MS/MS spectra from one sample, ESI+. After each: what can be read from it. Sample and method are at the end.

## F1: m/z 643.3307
mz[120.0815]=13.1 = C8H10N+
mz[162.1016]=12.9 = C9H12N3+
mz[171.1089]=13.1
mz[209.1005]=21.9 = C8H17O6+
mz[229.1560]=100.0
mz[253.1144]=13.6 = C7H17N4O6+
mz[286.1370]=29.6
mz[384.0923]=12.9 = C16H18NO10+
mz[386.1833]=14.6
mz[387.1811]=20.8
mz[388.1950]=14.0
mz[397.1748]=19.2
mz[415.1765]=21.9 = C12H27N6O10+
mz[640.2673]=14.6
Interpretation: Ion C28H47N6O11+, likely [M+H]+ of C28H46N6O11; structure open. Class: Polypeptides. A better scan would help confirm this. Eluted at 198 s.

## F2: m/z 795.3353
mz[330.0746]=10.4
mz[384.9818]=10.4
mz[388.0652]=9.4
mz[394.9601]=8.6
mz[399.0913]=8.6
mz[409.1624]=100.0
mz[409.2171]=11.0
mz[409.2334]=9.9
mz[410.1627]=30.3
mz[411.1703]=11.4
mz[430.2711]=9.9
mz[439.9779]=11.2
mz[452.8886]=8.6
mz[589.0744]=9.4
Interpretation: Best ion formula, uncertain: C44H52NaO12+. This ion alone may not settle the call. Eluted at 338 s.

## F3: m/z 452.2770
mz[109.0984]=15.9
mz[119.0855]=13.0 = C9H11+
mz[121.1006]=11.8 = C9H13+
mz[124.9991]=12.2 = C2H6O4P+
mz[137.1303]=13.2
mz[138.0490]=12.6
mz[155.0086]=24.8 = C3H8O5P+
mz[184.0731]=13.8
mz[193.0078]=13.4
mz[281.2641]=13.2
mz[311.2565]=100.0 = C19H35O3+
mz[312.2598]=12.4
mz[312.8687]=12.4
mz[358.9430]=12.4
Interpretation: Best ion formula, uncertain: C21H43NO7P+. Eluted at 377 s.

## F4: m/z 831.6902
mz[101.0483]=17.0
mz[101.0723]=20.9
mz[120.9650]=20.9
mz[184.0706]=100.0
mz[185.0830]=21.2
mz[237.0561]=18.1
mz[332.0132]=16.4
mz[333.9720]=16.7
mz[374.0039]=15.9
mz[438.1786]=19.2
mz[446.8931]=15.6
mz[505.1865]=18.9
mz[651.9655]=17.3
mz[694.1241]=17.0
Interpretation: Best ion formula, uncertain: C47H96N2O7P+. A better scan would help confirm this. Eluted at 378 s.

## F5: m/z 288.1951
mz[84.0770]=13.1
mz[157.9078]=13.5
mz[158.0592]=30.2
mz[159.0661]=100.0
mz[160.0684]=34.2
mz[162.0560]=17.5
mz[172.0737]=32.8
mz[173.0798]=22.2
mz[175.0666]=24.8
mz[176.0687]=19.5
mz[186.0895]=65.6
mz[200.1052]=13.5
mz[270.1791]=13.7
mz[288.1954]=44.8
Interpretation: Composition C18H26NO2+; not identified further. A better scan would help confirm this. Eluted at 379 s.

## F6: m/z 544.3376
mz[125.0005]=13.2 = C2H6O4P+
mz[184.0732]=100.0
mz[185.0741]=9.2
mz[185.0955]=9.5 = C13H13O+
mz[199.1788]=9.7
mz[202.1044]=19.2
mz[211.0349]=8.9 = C6H12O6P+
mz[322.2714]=17.3 = C20H36NO2+
mz[326.0096]=9.5
mz[337.2747]=8.9 = C21H37O3+
mz[374.2036]=10.2
mz[375.0385]=8.9
mz[449.0638]=13.2
mz[496.1615]=8.9
Interpretation: Best ion formula, uncertain: C28H51NO7P+. Eluted at 388 s.

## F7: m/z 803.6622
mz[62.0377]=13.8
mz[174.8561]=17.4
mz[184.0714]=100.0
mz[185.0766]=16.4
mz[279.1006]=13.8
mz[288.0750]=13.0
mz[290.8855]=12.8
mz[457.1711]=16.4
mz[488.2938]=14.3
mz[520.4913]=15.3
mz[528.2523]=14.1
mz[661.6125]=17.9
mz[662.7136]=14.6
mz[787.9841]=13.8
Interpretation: Tentatively the lipid SM 40:0;O4 (C45H93N2O8P, [M+H-H2O]+). Eluted at 392 s.

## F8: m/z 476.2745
mz[107.0579]=11.9
mz[120.9678]=17.6 = C2H2O4P+
mz[133.0661]=10.4
mz[151.9792]=10.4
mz[160.0934]=10.8
mz[195.0030]=16.1
mz[313.2732]=59.7 = C19H37O3+
mz[314.2738]=13.8
mz[353.2654]=17.1 = C19H38NaO4+
mz[405.1539]=10.2
mz[415.2110]=32.5
mz[433.2326]=100.0 = C19H39NaO7P+
mz[434.2370]=25.7
mz[435.2321]=13.1
Interpretation: Probably LPE 16:0, C21H44NO7P, as [M+Na]+. Eluted at 401 s.

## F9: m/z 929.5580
mz[168.0395]=16.3
mz[174.1260]=17.4
mz[186.0676]=23.5
mz[219.1450]=14.9
mz[406.9603]=16.6
mz[433.2532]=21.3
mz[476.2724]=100.0
mz[477.2727]=33.2
mz[479.2719]=15.7
mz[518.3198]=18.0
mz[518.3934]=14.9
mz[634.7218]=17.7
mz[650.2048]=17.4
mz[747.3989]=15.7 = C32H65N2O13P2+
Interpretation: Best ion formula, uncertain: C42H88N2NaO14P2+. This ion alone may not settle the call. Eluted at 403 s.

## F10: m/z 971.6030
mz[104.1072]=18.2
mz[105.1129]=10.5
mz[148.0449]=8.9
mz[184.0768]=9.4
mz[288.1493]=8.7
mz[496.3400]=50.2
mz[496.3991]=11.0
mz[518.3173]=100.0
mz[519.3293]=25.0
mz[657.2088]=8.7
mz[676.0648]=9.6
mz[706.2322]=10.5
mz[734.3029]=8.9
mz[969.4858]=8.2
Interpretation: By mass alone: 105.1129 C3H13N4+, 104.1072 C5H14NO+. Often a marker: 104.1072 (choline); isomers are possible. Formula: undetermined. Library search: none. Eluted at 405 s.

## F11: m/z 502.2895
mz[97.0616]=13.9 = C4H10NaO+
mz[109.1016]=18.6 = C8H13+
mz[120.9619]=29.0
mz[121.0959]=11.1
mz[195.0126]=14.2
mz[248.2392]=14.6
mz[339.2898]=24.5 = C21H39O3+
mz[340.2870]=18.6
mz[379.2762]=22.6
mz[441.2304]=16.1
mz[459.2495]=100.0 = C21H41NaO7P+
mz[460.2474]=27.7
mz[475.2065]=15.0
mz[502.2920]=12.0 = C23H46NNaO7P+ precursor
Interpretation: Probably LPE 18:1, C23H46NO7P, as [M+Na]+. Eluted at 411 s.

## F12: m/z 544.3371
mz[104.1072]=27.1 = C5H14NO+
mz[146.9813]=44.0 = C2H5NaO4P+
mz[184.0730]=20.6
mz[248.2460]=16.9
mz[265.2719]=11.4
mz[339.2871]=48.1
mz[340.2882]=12.6
mz[425.4110]=13.6
mz[441.2365]=14.5 = C21H39NaO6P+
mz[485.2582]=100.0 = C23H43NaO7P+
mz[485.3597]=12.8
mz[486.2678]=32.8
mz[542.3622]=13.4
mz[544.3337]=28.9 = C26H52NNaO7P+ precursor
Interpretation: Composition C26H52NNaO7P+; not identified further. Class: Glycerophospholipids. A better scan would help confirm this. Eluted at 414 s.

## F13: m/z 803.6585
mz[83.0466]=9.2
mz[85.0953]=9.4
mz[184.0711]=100.0
mz[224.8970]=8.6
mz[261.1631]=9.5 = C20H21+
mz[367.1388]=8.5
mz[393.2551]=9.1
mz[421.2228]=8.6
mz[543.2003]=8.8
mz[574.3461]=10.0
mz[577.5280]=8.9
mz[605.5527]=9.5 = C39H73O4+
mz[660.6068]=10.2
mz[662.6418]=10.7 = C43H84NO3+
Interpretation: Best ion formula, uncertain: C45H92N2O7P+. A better scan would help confirm this. Eluted at 423 s.

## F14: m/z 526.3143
mz[95.0832]=15.3
mz[124.0830]=13.9
mz[143.1068]=14.4 = C8H15O2+
mz[165.0614]=17.2
mz[178.1124]=16.7
mz[184.0668]=14.8
mz[242.2878]=17.9
mz[249.2746]=16.0
mz[260.0532]=18.7
mz[331.0434]=14.8
mz[339.2882]=15.8 = C21H39O3+
mz[341.3041]=100.0 = C21H41O3+
mz[342.3110]=31.8
mz[464.3785]=14.4
Interpretation: Tentatively the lipid LPS 18:0 (C24H48NO9P, [M+H]+). Eluted at 427 s.

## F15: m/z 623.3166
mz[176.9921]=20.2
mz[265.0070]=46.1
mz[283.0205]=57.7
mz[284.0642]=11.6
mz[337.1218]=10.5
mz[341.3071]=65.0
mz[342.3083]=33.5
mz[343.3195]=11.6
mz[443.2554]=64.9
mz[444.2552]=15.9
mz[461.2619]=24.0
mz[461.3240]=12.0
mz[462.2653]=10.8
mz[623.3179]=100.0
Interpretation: Best ion formula, uncertain: C27H53NaO12P+. Eluted at 429 s.

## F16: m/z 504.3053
mz[97.0991]=13.7
mz[120.9635]=31.7
mz[184.0775]=22.2
mz[199.1398]=12.4
mz[286.2797]=12.9
mz[287.2930]=13.1 = C18H39O2+
mz[297.2362]=12.2
mz[334.1610]=14.4
mz[341.3038]=100.0 = C21H41O3+
mz[342.3098]=45.5
mz[460.8042]=12.9
mz[461.2632]=29.9 = C21H43NaO7P+
mz[462.2690]=12.6
mz[463.2567]=16.8
Interpretation: Tentatively the lipid PE O-18:0 (C23H48NO7P, [M+Na]+). Eluted at 434 s.

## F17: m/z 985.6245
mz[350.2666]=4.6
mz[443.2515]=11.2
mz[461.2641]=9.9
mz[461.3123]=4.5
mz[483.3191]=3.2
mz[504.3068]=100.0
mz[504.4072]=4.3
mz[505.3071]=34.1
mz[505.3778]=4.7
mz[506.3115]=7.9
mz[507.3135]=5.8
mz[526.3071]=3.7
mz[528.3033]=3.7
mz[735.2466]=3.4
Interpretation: Probably LPE 18:0, C23H48NO7P, as [2M+Na]+. This ion alone may not settle the call. Eluted at 442 s.

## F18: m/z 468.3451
mz[86.1106]=12.4
mz[98.9814]=28.5
mz[112.1081]=11.6
mz[124.0143]=13.8 = C2H7NO3P+
mz[134.0863]=12.6
mz[142.0505]=11.8 = C6H8NO3+
mz[155.0107]=13.0 = C3H8O5P+
mz[184.0680]=11.6
mz[283.1747]=13.2
mz[294.3135]=100.0 = C20H40N+
mz[295.3184]=17.4
mz[312.3260]=52.5 = C20H42NO+
mz[398.9007]=13.8
mz[449.3716]=12.4
Interpretation: Composition C23H51NO6P+; not identified further. A better scan would help confirm this. Eluted at 453 s.

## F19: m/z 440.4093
mz[97.0990]=12.5
mz[102.0900]=17.0 = C5H12NO+
mz[118.0820]=13.5
mz[123.0752]=12.1
mz[133.0868]=13.5
mz[184.0801]=11.6
mz[283.2613]=58.1 = C18H35O2+
mz[284.2659]=18.1
mz[287.2064]=11.9
mz[288.1425]=11.4
mz[300.2874]=34.2 = C18H38NO2+
mz[340.3189]=100.0 = C21H42NO2+
mz[341.3225]=30.2
mz[440.4076]=35.3 = C27H54NO3+ precursor
Interpretation: Ion C27H54NO3+, likely [M+H]+ of C27H53NO3; structure open. Class: Fatty Acyls. A better scan would help confirm this. Eluted at 459 s.
Possible structures for C27H53NO3 [M+H]+ (probability): CCCCCCCCCCCCCCCC(=O)OCCN1C(C)(C)CC(O)CC1(C)C (in silico): 0.19 | something else: 0.81

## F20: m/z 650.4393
mz[86.0904]=9.7
mz[161.0709]=10.3
mz[175.1534]=8.1
mz[184.0736]=100.0
mz[186.0823]=9.6
mz[204.0762]=9.4 = C8H15NO3P+
mz[249.1866]=8.5
mz[329.1904]=8.4 = C24H25O+
mz[337.1595]=8.4
mz[341.3064]=8.7
mz[364.3184]=8.4 = C23H42NO2+
mz[414.3810]=8.7
mz[440.1490]=11.2
mz[650.4464]=12.2
Interpretation: Probably PC 25:1;O, C33H64NO9P, as [M+H]+. Eluted at 471 s.

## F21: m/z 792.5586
mz[184.0725]=100.0
mz[185.0756]=16.3
mz[493.3879]=11.9 = C30H53O5+
mz[533.4258]=15.1
mz[603.6274]=10.2
mz[605.5482]=96.3 = C39H73O4+
mz[606.5507]=61.2
mz[633.5073]=18.2
mz[651.5304]=18.6
mz[725.5458]=12.5 = C42H78O7P+
mz[774.5237]=9.9
mz[788.6151]=31.0
mz[789.6285]=30.4
mz[790.6175]=15.6
Interpretation: Best ion formula, uncertain: C45H79NO8P+. Eluted at 475 s.

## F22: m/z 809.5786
mz[53.0565]=7.6
mz[86.0913]=10.3
mz[93.9960]=7.6
mz[140.0743]=7.2
mz[184.0727]=100.0
mz[185.0782]=12.1
mz[191.1042]=7.3
mz[207.9953]=19.6
mz[606.5415]=8.5 = C38H72NO4+
mz[609.1978]=7.2
mz[749.5201]=7.4 = C42H74N2O7P+
mz[751.5237]=9.9 = C43H76O8P+
mz[806.5682]=6.8
mz[806.6526]=7.0
Interpretation: Ion C45H82N2O8P+, likely [M+NH4]+ of C45H78NO8P; structure open. Eluted at 478 s.

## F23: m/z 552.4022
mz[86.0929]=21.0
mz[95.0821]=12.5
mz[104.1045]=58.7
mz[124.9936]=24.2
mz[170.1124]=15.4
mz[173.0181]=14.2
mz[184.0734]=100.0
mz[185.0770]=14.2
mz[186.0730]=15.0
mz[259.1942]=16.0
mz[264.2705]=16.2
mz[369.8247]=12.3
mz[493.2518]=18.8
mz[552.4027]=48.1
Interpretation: Tentatively the lipid LPC 20:0 (C28H58NO7P, [M+H]+). Eluted at 491 s.

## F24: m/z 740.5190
mz[120.9639]=50.2
mz[164.0055]=75.8
mz[184.0729]=100.0
mz[537.5301]=19.8
mz[577.5177]=18.1
mz[600.5089]=33.5
mz[601.5164]=30.2 = C37H70NaO4+
mz[602.5129]=40.5
mz[603.5281]=27.4 = C37H72NaO4+
mz[683.4829]=28.4
mz[684.4836]=19.8
mz[697.4780]=23.7 = C37H71NaO8P+
mz[698.4783]=21.4
mz[740.5181]=27.7 = C39H76NNaO8P+ precursor
Interpretation: Best ion formula, uncertain: C39H76NNaO8P+. Eluted at 491 s.

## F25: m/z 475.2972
mz[70.9316]=11.2
mz[141.0665]=13.5 = C4H14O3P+
mz[175.1191]=10.1
mz[193.0299]=9.9
mz[215.0243]=10.8
mz[217.0608]=12.6 = C9H14O4P+
mz[251.0482]=100.0
mz[252.0504]=21.1
mz[257.2365]=10.7
mz[307.1083]=95.6 = C16H20O4P+
mz[308.1124]=19.7
mz[331.2203]=10.7
mz[363.1685]=84.4 = C20H28O4P+
mz[364.1761]=36.8
Interpretation: Ion C28H44O4P+, likely [M+H]+ of C28H43O4P; structure open. Class: Organic phosphoric acids and derivatives. Eluted at 499 s.
Possible structures for C28H43O4P [M+H]+ (probability): CC(C)(C)CC(C)(C)c1ccc(OP(=O)(O)Oc2ccc(C(C)(C)CC(C)(C)C)cc2)cc1: 0.29 | bis(4-tert-butylphenyl) 2-ethylhexyl phosphate, CCCCC(CC)COP(=O)(Oc1ccc(C(C)(C)C)cc1)Oc1ccc(C(C)(C)C)cc1: 0.17 | bis(2,4-ditert-butylphenyl) hydrogen phosphate, CC(C)(C)c1ccc(OP(=O)(O)Oc2ccc(C(C)(C)C)cc2C(C)(C)C)c(C(C)(C)C)c1: 0.10 | something else: 0.44

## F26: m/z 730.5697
mz[81.0693]=6.8 = C6H9+
mz[124.9977]=9.9
mz[148.1245]=7.3
mz[163.1441]=7.8
mz[184.0721]=100.0
mz[185.0758]=9.9
mz[186.0784]=8.1
mz[264.2721]=10.2
mz[265.2493]=8.1
mz[339.2887]=27.9 = C21H39O3+
mz[397.2661]=6.8
mz[589.5427]=7.1
mz[591.5344]=10.6 = C38H71O4+
mz[668.5115]=7.3
Interpretation: Best ion formula, uncertain: C41H81NO7P+. Eluted at 504 s.

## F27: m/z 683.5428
mz[123.1435]=11.4
mz[215.1555]=9.9
mz[275.1956]=10.7
mz[317.2401]=11.1
mz[352.2452]=9.8
mz[353.2673]=100.0
mz[353.8841]=12.4
mz[354.2678]=31.9
mz[355.2615]=11.4
mz[369.2520]=9.9
mz[369.3590]=11.8
mz[409.2898]=10.3 = C22H42NaO5+
mz[584.3989]=12.6
mz[621.4955]=9.9
Interpretation: Composition C38H76NaO8+; not identified further. A better scan would help confirm this. Eluted at 506 s.

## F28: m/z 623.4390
mz[95.0859]=12.9 = C7H11+
mz[98.9806]=12.9
mz[173.0285]=14.9
mz[175.1136]=15.8
mz[184.0726]=100.0
mz[212.1016]=14.7
mz[237.1230]=16.1
mz[240.0891]=12.9
mz[264.2721]=13.4
mz[360.0051]=13.1
mz[395.9596]=14.9
mz[439.4145]=14.0
mz[452.4112]=21.0 = C28H54NO3+
mz[503.2841]=14.0
Interpretation: Tentatively the lipid PC 23:1 (C31H60NO8P, [M+NH4]+). A better scan would help confirm this. Eluted at 510 s.

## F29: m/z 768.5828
mz[145.1042]=12.1
mz[146.9796]=19.4
mz[164.0073]=12.2
mz[177.1110]=10.6
mz[184.0723]=100.0
mz[185.0772]=17.0
mz[265.2536]=15.2 = C18H33O+
mz[282.2790]=14.5 = C18H36NO+
mz[576.5070]=13.0 = C33H71NO4P+
mz[586.5352]=12.1
mz[625.5202]=17.0 = C41H69O4+
mz[627.5390]=24.4
mz[628.5371]=19.9 = C37H75NO4P+
mz[709.5138]=23.3 = C41H74O7P+
Interpretation: Best ion formula, uncertain: C44H83NO7P+. A better scan would help confirm this. Eluted at 512 s.

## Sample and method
Organism listed for the study: Homo sapiens
Mass spectrometer: maXis
Preparation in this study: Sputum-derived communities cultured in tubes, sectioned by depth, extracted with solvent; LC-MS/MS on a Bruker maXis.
Sample metadata: material: sputum culture section
Dataset: 3D WinCF Tubes
